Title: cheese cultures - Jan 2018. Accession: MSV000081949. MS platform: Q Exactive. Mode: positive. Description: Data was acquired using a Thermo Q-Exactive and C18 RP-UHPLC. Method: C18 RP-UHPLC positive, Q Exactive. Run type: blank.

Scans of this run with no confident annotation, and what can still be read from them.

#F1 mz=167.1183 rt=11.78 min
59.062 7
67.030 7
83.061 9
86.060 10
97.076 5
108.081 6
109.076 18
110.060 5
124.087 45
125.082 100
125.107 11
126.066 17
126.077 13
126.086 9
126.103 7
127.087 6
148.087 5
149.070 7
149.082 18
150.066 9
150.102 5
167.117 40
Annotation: Ion formula probably C9H15N2O+. This spectrum alone may not be enough to confirm it.

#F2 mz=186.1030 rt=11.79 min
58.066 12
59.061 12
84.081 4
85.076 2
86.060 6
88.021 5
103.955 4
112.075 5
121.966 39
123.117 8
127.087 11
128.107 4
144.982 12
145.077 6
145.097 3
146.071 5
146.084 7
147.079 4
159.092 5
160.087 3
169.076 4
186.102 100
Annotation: Ion formula probably C11H12N3+. This ion alone may not settle the call.

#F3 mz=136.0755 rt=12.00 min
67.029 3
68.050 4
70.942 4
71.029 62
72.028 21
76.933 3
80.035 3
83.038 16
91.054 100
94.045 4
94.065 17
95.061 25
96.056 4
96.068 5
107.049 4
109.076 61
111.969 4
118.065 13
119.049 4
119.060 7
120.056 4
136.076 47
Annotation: The ion is C8H10NO+.

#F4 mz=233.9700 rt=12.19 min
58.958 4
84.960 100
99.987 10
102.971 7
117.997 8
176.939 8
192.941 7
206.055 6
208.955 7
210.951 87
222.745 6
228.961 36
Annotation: Likely inorganic or metal-containing ion. Confidence 0.80.
